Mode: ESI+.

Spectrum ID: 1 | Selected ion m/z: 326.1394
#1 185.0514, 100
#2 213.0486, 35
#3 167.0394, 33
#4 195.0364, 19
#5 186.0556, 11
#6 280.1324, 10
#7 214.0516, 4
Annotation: Best ion formula, uncertain: C19H20NO4+. Much of the strong signal is not assigned to this ion. RT = 4.0 min

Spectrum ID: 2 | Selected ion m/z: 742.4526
#1 441.3026, 100
#2 211.1272, 89
#3 183.1299, 67
#4 742.4525, 55 [C38H60N7O8+ (precursor)]
#5 324.2187, 44 [C19H26N5+]
#6 155.0594, 42 [C10H7N2+]
#7 625.3712, 41 [C33H49N6O6+ (loss of C5H11NO2)]
#8 512.2842, 34
#9 231.1549, 31
#10 399.1963, 29 [C27H27O3+]
#11 442.3058, 28
#12 484.2887, 28 [C21H38N7O6+]
#13 302.1393, 24
#14 284.1276, 21 [C17H18NO3+]
Annotation: Best ion formula, uncertain: C38H60N7O8+. This spectrum alone may not be enough to confirm it. RT = 3.5 min.
Structure candidates for C38H59N7O8 [M+H]+, most likely first: CCC(C)C(NC(=O)C(NC(=O)C1CCCN1C(=O)C(Cc1ccccc1)NC(=O)C1CCCN1C(=O)CN)C(C)CC)C(=O)NC(C(=O)O)C(C)C (13%); CCC(C)C(NC(=O)C1CCCN1C(=O)C(Cc1ccccc1)NC(=O)C1CCCN1C(=O)CN)C(=O)NC(CC(C)C)C(=O)NC(C(=O)O)C(C)C (7%); other (80%)

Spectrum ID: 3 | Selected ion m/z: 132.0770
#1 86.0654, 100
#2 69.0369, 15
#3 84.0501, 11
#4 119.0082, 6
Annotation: The ion is C4H10N3O2+. A better scan would help confirm this. Much of the strong signal is not assigned to this ion. RT = 0.4 min

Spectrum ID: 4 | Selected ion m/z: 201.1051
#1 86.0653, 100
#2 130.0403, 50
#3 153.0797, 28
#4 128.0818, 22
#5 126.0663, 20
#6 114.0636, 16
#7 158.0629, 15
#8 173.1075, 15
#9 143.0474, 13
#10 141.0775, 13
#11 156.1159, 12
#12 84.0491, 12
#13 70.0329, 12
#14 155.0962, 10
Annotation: No annotation. RT = 0.6 min

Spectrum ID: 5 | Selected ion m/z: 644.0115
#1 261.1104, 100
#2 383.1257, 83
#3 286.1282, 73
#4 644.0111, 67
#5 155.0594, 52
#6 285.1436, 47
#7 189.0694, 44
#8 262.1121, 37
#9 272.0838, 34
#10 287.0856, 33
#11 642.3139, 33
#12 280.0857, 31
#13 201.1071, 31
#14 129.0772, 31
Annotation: Unknown. RT = 1.8 min

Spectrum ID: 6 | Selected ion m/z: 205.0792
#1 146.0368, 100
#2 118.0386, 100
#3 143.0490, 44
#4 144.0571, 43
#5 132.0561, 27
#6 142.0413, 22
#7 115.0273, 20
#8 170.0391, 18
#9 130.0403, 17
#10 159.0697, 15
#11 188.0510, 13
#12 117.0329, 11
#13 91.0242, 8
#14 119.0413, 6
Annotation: Unknown. RT = 0.8 min

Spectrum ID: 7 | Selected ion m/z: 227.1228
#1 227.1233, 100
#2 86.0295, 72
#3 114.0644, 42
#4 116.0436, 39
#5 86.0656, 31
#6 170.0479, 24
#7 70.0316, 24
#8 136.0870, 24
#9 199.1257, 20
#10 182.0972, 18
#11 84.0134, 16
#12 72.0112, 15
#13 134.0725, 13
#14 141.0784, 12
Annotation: Possibly a dimer of the ion at 114.0644. RT = 1.3 min

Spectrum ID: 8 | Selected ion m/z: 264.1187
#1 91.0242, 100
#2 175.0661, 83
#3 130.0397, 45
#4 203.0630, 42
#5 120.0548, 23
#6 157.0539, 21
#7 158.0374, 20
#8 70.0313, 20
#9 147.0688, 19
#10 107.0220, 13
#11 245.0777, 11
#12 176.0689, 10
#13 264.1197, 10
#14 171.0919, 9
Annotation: No confident match or formula. RT = 1.3 min

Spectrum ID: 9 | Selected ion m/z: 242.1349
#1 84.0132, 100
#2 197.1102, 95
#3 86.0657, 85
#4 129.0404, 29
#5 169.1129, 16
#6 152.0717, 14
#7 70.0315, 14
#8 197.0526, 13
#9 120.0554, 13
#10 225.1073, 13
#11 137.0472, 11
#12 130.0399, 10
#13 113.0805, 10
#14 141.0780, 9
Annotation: Neutral losses: NH3 to 225.1073. RT = 1.2 min

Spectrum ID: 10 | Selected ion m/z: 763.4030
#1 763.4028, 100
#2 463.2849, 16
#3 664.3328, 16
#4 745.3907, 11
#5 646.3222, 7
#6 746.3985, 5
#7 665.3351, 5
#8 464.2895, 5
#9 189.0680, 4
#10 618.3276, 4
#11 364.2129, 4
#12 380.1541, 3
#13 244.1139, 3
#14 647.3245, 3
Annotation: Neutral losses: H2O to 745.3907. RT = 4.0 min

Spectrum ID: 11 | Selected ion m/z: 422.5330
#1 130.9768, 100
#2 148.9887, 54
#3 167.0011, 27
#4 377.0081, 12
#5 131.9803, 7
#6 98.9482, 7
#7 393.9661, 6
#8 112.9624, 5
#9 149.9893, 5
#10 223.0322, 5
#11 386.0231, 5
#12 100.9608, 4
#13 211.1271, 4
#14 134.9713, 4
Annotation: Likely inorganic or metal-containing ion. RT = 0.1 min

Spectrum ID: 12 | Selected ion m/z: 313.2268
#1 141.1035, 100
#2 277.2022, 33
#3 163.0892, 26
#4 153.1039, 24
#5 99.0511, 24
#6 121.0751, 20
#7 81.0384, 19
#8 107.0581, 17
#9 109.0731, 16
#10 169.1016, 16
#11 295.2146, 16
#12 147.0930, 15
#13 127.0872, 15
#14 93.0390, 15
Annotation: Neutral losses: H2O to 295.2146. Fragments with one fitting formula: 169.1016 C13H13+. RT = 4.1 min

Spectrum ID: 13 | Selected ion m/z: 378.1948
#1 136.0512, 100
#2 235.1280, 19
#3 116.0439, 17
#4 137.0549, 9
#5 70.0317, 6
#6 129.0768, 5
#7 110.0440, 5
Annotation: Probably not a sample metabolite as such: magnesium adduct ion, MgC11H31N4O7Na+. RT = 2.1 min

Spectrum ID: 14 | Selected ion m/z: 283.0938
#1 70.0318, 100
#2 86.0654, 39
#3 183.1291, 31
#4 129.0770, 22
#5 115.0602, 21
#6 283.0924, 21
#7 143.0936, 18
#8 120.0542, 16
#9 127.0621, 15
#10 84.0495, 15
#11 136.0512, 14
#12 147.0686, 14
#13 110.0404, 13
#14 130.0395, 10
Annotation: Fragments with one fitting formula: 130.0395 C7H4N3+. RT = 1.6 min

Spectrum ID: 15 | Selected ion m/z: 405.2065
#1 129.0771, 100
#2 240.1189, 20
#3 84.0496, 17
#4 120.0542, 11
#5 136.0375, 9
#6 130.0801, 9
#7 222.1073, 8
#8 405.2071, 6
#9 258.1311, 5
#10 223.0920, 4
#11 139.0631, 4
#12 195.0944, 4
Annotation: Probably not a sample metabolite as such: magnesium adduct ion, MgC14H34N2O8Na+. RT = 2.3 min

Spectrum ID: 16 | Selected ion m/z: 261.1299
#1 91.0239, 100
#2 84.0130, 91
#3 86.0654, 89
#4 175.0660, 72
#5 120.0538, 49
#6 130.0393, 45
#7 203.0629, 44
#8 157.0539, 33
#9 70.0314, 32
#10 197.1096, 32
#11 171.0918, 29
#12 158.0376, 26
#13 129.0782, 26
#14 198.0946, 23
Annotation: No annotation. RT = 1.2 min

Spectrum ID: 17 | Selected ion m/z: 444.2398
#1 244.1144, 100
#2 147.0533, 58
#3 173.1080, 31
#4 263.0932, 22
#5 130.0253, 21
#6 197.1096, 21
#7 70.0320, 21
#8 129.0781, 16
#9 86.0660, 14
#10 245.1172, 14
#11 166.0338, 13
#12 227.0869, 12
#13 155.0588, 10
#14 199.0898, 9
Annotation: No confident match or formula. RT = 1.8 min

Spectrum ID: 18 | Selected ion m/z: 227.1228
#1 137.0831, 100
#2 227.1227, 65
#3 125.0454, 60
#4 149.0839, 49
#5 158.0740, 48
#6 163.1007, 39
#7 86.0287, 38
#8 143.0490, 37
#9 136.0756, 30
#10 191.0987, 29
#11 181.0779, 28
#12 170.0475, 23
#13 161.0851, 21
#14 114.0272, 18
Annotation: Fragments with one fitting formula: 136.0756 C8H10NO+. Possible markers: 136.0756 (tyrosine immonium). RT = 2.0 min

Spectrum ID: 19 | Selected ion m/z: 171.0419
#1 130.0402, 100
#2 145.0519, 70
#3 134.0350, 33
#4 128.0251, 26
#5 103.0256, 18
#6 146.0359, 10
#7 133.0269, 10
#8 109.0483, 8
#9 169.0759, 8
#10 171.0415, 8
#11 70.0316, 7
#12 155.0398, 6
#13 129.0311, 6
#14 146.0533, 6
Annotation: Fragments with one fitting formula: 130.0402 C7H4N3+. RT = 0.7 min

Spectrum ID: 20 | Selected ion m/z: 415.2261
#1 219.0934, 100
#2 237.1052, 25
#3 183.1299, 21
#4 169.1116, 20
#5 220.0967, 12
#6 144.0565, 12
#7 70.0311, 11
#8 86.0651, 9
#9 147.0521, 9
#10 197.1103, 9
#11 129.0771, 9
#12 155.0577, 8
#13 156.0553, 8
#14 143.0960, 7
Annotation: Fragments with one fitting formula: 156.0553 C9H6N3+. RT = 1.9 min

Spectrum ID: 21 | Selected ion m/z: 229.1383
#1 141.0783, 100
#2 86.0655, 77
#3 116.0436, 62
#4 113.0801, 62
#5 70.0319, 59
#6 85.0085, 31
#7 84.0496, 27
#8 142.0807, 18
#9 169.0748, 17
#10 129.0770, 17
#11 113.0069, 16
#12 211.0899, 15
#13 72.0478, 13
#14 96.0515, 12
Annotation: No confident match or formula. RT = 0.9 min

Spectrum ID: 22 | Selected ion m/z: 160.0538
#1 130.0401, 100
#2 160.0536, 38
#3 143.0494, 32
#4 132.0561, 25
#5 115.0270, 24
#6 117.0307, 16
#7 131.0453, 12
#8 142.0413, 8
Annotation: Unassigned. RT = 0.6 min

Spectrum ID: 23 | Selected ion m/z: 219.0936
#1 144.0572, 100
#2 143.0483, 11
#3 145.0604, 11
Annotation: Likely inorganic or metal-containing ion. A better scan would help confirm this. RT = 1.7 min

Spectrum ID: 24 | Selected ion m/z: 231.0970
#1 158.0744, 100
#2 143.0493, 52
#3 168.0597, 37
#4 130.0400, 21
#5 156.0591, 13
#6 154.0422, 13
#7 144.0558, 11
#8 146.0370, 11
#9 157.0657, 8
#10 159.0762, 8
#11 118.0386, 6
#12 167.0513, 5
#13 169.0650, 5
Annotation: Fragments with one fitting formula: 130.0400 C7H4N3+. RT = 1.9 min

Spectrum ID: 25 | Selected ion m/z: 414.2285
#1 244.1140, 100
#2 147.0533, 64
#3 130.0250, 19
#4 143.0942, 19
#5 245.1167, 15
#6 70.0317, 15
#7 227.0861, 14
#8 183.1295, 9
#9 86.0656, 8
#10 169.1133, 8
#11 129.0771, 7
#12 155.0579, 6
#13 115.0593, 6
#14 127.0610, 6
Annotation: Probably not a sample metabolite as such: magnesium adduct ion, MgC18H36N3O4S+. RT = 1.4 min

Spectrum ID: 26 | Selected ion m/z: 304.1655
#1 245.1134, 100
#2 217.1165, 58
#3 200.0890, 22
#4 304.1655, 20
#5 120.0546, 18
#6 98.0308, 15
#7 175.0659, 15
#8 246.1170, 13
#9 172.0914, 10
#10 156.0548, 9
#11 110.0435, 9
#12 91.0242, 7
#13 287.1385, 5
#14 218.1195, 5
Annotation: Probably not a sample metabolite as such: magnesium adduct ion, MgC14H29O3Cl+. RT = 1.0 min

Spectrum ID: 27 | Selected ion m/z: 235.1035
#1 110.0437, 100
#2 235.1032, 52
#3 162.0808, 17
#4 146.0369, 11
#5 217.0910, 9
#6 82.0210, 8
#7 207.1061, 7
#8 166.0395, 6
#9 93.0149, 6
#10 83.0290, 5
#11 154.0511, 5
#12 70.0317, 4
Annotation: Candidate ion formulas, none certain: C7H15N4O5+, score 0.13. RT = 0.3 min

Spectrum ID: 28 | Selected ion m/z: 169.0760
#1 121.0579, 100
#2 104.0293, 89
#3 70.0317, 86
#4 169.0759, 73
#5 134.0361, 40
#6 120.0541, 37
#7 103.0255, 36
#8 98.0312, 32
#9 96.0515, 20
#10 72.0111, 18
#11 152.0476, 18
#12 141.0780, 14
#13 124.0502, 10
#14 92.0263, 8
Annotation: No annotation. RT = 0.4 min

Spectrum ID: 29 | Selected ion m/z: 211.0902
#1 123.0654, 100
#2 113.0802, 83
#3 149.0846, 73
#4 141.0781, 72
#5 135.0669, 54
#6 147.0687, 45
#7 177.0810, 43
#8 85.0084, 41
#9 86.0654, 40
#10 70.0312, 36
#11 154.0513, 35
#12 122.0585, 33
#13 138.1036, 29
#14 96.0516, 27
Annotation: Fragments with one fitting formula: 135.0669 C6H7N4+. RT = 0.8 min

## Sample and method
Organism listed for the study: Skin microbe isolates
Instrument: impact HD
Study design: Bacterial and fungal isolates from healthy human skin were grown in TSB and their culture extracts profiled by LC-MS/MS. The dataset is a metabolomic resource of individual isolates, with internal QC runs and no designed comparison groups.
Medium: TSB
Material: culture extract of skin isolate
Setting: human skin isolate
Extract: SPE HLB, 100% MeOH elution
Data set: Human Skin Microbiome Isolates
MassIVE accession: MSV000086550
